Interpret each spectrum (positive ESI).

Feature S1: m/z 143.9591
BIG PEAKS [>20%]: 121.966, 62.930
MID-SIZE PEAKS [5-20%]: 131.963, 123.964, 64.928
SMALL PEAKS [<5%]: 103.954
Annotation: Likely inorganic or metal-containing ion. Confidence 0.80. RT 667 s.

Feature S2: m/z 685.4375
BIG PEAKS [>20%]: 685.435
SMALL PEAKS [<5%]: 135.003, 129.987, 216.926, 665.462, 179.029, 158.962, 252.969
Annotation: Ion formula probably C42H63NaO4P+. This ion alone may not settle the call. RT 682 s.

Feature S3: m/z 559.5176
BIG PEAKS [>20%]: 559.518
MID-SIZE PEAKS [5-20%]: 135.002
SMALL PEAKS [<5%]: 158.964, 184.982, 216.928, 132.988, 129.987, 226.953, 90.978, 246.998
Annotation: Likely inorganic or metal-containing ion. Confidence 0.80. RT 685 s.

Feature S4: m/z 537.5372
BIG PEAKS [>20%]: 282.280 [C18H36NO+], 283.283, 299.305 [C18H39N2O+]
MID-SIZE PEAKS [5-20%]: 281.295 [C18H37N2+], 135.003, 129.987, 300.311
SMALL PEAKS [<5%]: 158.964, 179.028, 197.970, 537.532 [precursor]
Annotation: Tentatively N-[2-(hexadecanoylamino)ethyl]hexadecanamide, CCCCCCCCCCCCCCCC(=O)NCCNC(=O)CCCCCCCCCCCCCCC or a related isomer (C34H68N2O2, [M+H]+). A better scan would help confirm this. Confidence 0.66. RT 690 s.
Candidates for C34H68N2O2 [M+H]+, with the chance of each: N-[2-(hexadecanoylamino)ethyl]hexadecanamide, CCCCCCCCCCCCCCCC(=O)NCCNC(=O)CCCCCCCCCCCCCCC: 0.66; not listed: 0.34

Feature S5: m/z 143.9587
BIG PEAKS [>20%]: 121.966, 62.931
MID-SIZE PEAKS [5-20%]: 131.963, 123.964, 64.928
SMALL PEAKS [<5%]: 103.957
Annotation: Likely inorganic or metal-containing ion. Confidence 0.80. RT 699 s.

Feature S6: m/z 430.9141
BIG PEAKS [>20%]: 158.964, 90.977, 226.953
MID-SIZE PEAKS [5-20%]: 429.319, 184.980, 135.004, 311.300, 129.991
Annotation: Likely inorganic or metal-containing ion. Confidence 0.80. RT 725 s.

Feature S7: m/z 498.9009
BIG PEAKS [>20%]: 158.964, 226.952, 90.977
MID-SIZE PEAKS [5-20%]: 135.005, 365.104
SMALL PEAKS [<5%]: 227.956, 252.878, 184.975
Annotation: Probably not a sample metabolite as such: salt cluster ion, C7H3O10F6Na6+. Confidence 0.96. RT 727 s.

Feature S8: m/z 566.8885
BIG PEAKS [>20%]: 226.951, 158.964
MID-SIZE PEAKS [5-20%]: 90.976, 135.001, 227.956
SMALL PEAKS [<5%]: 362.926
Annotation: Likely inorganic or metal-containing ion. Confidence 0.80. RT 728 s.

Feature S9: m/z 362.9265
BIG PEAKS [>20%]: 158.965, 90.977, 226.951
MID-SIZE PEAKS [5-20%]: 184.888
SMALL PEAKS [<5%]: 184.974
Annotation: Probably not a sample metabolite as such: salt cluster ion, C5H5O10Na6+. Confidence 0.97. RT 728 s.

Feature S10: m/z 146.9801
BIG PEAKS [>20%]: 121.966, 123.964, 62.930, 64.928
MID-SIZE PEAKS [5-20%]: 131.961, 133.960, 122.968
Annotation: Likely inorganic or metal-containing ion. Confidence 0.80. RT 729 s.

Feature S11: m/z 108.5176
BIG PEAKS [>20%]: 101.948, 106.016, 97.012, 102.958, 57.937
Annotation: Likely inorganic or metal-containing ion. A better scan would help confirm this. Confidence 0.75. RT 733 s.

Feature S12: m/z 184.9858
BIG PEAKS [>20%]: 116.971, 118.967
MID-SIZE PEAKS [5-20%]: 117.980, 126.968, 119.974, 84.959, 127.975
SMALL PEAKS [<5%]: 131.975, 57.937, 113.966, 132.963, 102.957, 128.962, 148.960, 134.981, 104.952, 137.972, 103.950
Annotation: Likely inorganic or metal-containing ion. Confidence 0.80. RT 734 s.

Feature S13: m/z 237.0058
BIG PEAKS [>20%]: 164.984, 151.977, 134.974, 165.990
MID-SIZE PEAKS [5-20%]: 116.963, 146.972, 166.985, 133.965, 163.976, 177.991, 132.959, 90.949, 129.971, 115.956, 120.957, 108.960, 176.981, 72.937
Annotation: Likely inorganic or metal-containing ion. Confidence 0.80. RT 746 s.

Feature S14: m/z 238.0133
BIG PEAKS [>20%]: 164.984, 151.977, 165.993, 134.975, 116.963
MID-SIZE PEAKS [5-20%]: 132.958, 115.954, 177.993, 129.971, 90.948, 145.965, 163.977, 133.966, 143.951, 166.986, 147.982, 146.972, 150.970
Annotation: Likely inorganic or metal-containing ion. Confidence 0.80. RT 748 s.

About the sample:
Acquired on: maXis
Study design: Metabolic profiling of apple cider and apple skin from four apple varieties (Fuji, Ribston Pippin, Newtown Pippin, Granny ). Samples were extracted with alcohol-water mixtures and analysed by LC-MS/MS. Solvent blanks and standard mixes serve as controls.
Run type: blank
Accession: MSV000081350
